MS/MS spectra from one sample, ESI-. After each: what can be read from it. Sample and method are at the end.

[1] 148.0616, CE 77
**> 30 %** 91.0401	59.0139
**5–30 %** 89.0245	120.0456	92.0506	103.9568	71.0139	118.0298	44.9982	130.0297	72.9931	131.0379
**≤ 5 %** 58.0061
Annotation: Ion C5H10NO4-, likely [M-H]- of C5H11NO4; structure open. The spectrum may be mixed. RT 130 s.
Structure candidates for C5H11NO4 [M-H]-, most likely first: N-(2,3-dihydroxypropoxymethyl)formamide, O=CNCOCC(O)CO, p=17%; 2,3-dihydroxypropyl N-methylcarbamate, CNC(=O)OCC(O)CO, p=6%; 1,3-dihydroxypropan-2-yl N-methylcarbamate, CNC(=O)OC(CO)CO, p=6%; other, p=71%

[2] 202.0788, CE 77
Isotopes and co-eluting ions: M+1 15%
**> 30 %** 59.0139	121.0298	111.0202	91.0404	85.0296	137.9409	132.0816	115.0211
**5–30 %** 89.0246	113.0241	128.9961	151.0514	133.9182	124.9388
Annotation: No annotation. RT 128 s.

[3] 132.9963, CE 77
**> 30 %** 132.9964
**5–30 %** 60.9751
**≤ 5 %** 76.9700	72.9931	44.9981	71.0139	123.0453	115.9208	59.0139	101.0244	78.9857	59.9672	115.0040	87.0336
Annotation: Assigned ions: 76.9700 CHO2S-, 72.9931 C2HO3-, 60.9751 CHOS-, 44.9981 CHO2-. Ion formula probably C4H5O3S-. RT 133 s.
Structure candidates for C4H6O3S [M-H]-, most likely first: 4-(hydroxymethyl)-1,3-dioxolane-2-thione, OCC1COC(=S)O1, p=35%; other, p=65%

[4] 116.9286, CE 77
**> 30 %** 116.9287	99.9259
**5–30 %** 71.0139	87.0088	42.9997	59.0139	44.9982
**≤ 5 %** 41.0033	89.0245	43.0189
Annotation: No annotation. The spectrum may be mixed. RT 127 s.

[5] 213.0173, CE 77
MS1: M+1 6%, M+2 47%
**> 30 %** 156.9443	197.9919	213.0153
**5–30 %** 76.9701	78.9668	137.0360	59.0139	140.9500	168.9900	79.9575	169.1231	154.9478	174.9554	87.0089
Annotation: Likely inorganic or metal-containing ion. RT 127 s.

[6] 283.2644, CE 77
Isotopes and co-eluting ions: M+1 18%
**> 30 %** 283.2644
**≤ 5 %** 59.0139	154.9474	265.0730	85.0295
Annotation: Ion C18H35O2-, likely [M-H]- of C18H36O2; structure open. RT 130 s.
Structure candidates for C18H36O2 [M-H]-, most likely first: Palmityl acetate, CCCCCCCCCCCCCCCCOC(C)=O, p=28%; other, p=72%

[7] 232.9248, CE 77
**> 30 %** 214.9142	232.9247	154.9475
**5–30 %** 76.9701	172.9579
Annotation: Likely inorganic or metal-containing ion. RT 133 s.

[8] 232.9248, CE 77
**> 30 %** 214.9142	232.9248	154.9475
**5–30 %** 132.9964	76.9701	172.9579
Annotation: Likely inorganic or metal-containing ion. RT 128 s.

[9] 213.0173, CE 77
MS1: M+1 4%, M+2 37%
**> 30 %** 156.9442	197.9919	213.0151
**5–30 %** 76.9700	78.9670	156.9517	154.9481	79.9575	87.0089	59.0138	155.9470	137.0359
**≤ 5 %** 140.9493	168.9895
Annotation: Likely inorganic or metal-containing ion. RT 132 s.

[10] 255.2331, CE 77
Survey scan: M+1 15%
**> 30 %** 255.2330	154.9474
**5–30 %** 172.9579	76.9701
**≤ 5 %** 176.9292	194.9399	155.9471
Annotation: Ion formula C16H31O2-; adduct and structure open. RT 131 s.

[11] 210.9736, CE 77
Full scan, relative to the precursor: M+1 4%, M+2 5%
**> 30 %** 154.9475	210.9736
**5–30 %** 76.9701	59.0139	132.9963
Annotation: Likely inorganic or metal-containing ion. RT 130 s.

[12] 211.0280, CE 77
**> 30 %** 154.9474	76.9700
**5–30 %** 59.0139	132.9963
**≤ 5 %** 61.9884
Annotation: Likely inorganic or metal-containing ion. The spectrum may be mixed. RT 128 s.

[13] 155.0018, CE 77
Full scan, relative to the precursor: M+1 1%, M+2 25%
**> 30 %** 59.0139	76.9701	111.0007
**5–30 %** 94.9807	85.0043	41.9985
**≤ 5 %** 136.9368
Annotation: Ion formula probably C3H7O5S-. The call may need more than this one scan. RT 132 s.
Structure candidates for C3H8O5S [M-H]-, most likely first: LLQ, O=S(=O)(O)CC(O)CO, p=45%; 2,2-dihydroxypropane-1-sulfonic acid, CC(O)(O)CS(=O)(=O)O, p=3%; other, p=52%

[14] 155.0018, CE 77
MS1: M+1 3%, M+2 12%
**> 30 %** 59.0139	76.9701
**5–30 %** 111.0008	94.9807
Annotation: Tentatively Methanesulfonic acid, CS(=O)(=O)O (CH4O3S, [M+CH3COO]-). This ion alone may not settle the call. RT 127 s.

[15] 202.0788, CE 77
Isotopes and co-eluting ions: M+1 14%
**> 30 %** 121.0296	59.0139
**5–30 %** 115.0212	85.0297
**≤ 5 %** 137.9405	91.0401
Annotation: No confident match or formula. RT 132 s.

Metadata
Organism: Mus musculus
Mass spectrometer: Thermo orbitrap exploris 240
Preparation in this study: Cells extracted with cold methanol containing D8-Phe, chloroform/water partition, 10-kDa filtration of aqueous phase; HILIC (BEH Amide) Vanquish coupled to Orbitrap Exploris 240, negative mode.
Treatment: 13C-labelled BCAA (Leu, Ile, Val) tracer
Genotype: control (empty vector)
Time: 2 h
Material: differentiated brown adipocytes
Run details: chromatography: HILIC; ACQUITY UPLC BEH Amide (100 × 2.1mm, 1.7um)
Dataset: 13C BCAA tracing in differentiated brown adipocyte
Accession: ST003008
